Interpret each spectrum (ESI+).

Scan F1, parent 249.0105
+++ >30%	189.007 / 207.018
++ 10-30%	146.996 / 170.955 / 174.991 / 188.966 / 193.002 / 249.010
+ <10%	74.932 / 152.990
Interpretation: Likely metal adduct ion. Eluted at 341 s.

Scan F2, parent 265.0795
+++ >30%	127.073 / 139.073 [C6H12NaO2+] / 265.079 [C10H14N2NaO5+ (precursor)]
++ 10-30%	107.050 [C7H7O+] / 149.032 [C5H6N2NaO2+]
+ <10%	85.051 / 113.071 [C5H9N2O+] / 136.076 [C8H10NO+] / 141.066 [C6H9N2O2+] / 247.109
Interpretation: The ion is C10H14N2NaO5+. Likely class: Pyrimidine nucleosides. Eluted at 342 s.

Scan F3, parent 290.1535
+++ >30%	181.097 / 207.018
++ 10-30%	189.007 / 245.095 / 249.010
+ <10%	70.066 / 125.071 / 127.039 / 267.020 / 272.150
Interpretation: Precursor loses C2H7N to 245.095. Low-mass fragments fit 70.066 C4H8N+. Eluted at 342 s.

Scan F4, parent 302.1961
+++ >30%	102.092 [C5H12NO+] / 302.196 [C15H28NO5+ (precursor)]
++ 10-30%	81.071 [C6H9+] / 123.117 [C9H15+]
+ <10%	84.081 [C5H10N+] / 128.107
Interpretation: [M+H]+ of C15H27NO5; best candidate, uncertain: CC1(C)CC(OC(=O)CCC(=O)O)CC(C)(C)N1CCO. Eluted at 343 s.
Structure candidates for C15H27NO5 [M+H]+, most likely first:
CC1(C)CC(OC(=O)CCC(=O)O)CC(C)(C)N1CCO: 0.55
CC1(C)CC(O)CC(C)(C)N1CCOC(=O)CCC(=O)O: 0.07
CCON1C(C)(C)CC(OC(=O)CCC(=O)O)CC1(C)C: 0.03
other: 0.35

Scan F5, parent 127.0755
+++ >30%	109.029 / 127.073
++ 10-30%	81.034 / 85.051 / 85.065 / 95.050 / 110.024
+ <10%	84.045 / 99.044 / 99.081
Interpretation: Precursor loses CH4O to 95.050, C2H2O to 85.065, C2H6O to 81.034. Low-mass fragments fit 99.081 C6H11O+, 95.050 C6H7O+, 85.065 C5H9O+, 84.045 C4H6NO+, 81.034 C5H5O+. Eluted at 344 s.

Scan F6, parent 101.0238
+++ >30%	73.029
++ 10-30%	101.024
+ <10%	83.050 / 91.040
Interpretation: Precursor loses CO to 73.029. Low-mass fragments fit 73.029 C3H5O2+. Tentative formulas, best first: C4H5O3+, score 0.26. Eluted at 346 s.

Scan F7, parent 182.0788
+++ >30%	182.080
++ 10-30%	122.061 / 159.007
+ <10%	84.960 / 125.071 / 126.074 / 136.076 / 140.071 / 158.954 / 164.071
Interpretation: The ion is C7H13NNaO3+. This ion alone may not settle the call. Eluted at 347 s.

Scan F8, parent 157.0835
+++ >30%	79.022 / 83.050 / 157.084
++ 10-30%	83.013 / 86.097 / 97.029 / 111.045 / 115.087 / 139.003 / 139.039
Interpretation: Low-mass fragments fit 115.087 C5H11N2O+, 111.045 C6H7O2+, 97.029 C5H5O2+, 83.050 C5H7O+, 83.013 C4H3O2+. Eluted at 348 s.

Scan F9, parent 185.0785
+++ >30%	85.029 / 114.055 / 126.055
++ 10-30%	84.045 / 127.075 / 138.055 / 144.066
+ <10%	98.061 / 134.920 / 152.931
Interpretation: Low-mass fragments fit 144.066 C6H10NO3+, 138.055 C7H8NO2+, 126.055 C6H8NO2+, 114.055 C5H8NO2+. Eluted at 349 s.

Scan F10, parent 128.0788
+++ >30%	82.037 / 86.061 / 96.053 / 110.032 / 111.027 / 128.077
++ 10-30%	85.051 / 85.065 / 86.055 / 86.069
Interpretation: Tentative composition C7H11O2+. The selected precursor is its M+1 isotope peak. Eluted at 349 s.

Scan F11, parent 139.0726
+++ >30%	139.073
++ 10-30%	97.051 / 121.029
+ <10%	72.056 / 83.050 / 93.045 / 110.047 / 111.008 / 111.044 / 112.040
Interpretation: Tentative composition C4H7N6+. May be an in-source fragment. Eluted at 350 s.

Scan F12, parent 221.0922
+++ >30%	107.050 [C7H7O+]
++ 10-30%	115.050 [C4H7N2O2+] / 136.076 [C8H10NO+ loss of C3H3NO2]
+ <10%	95.086 / 119.050 / 147.045 [C9H7O2+ loss of C2H6N2O] / 148.076 / 193.098 [C10H13N2O2+ loss of CO] / 197.888 / 221.095 [C11H13N2O3+ (precursor)]
Interpretation: [M+H]+ of C11H12N2O3; probably O=C1CNC(=O)C(Cc2ccc(O)cc2)N1 or a near isomer. Eluted at 352 s.
Structure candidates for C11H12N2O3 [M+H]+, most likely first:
O=C1CNC(=O)C(Cc2ccc(O)cc2)N1: 0.71
5-[(4-hydroxyphenyl)methyl]-1,3-diazinane-2,4-dione, O=C1NCC(Cc2ccc(O)cc2)C(=O)N1: 0.03
other: 0.26

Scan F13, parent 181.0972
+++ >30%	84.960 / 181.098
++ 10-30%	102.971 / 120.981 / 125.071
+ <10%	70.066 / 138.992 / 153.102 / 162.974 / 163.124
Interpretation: The ion is C9H13N2O2+. A better scan would help confirm this. Eluted at 353 s.

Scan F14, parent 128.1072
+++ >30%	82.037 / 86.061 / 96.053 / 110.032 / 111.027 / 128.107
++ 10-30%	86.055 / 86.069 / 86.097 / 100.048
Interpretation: Tentative composition C7H14NO+. Eluted at 353 s.

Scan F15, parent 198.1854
+++ >30%	83.086 [C6H11+] / 156.175 [C10H22N+ loss of C2H2O] / 198.185 [C12H24NO+ (precursor)]
++ 10-30%	86.061 [C4H8NO+] / 97.102 [C7H13+] / 118.032 / 120.878
+ <10%	72.045 [C3H6NO+] / 116.972 / 152.071
Interpretation: Ion C12H24NO+, likely [M+H]+ of C12H23NO; structure open. Eluted at 354 s.

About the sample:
Source given for the study: Streptomyces
Instrument: Q Exactive
Extract: methanol
Study: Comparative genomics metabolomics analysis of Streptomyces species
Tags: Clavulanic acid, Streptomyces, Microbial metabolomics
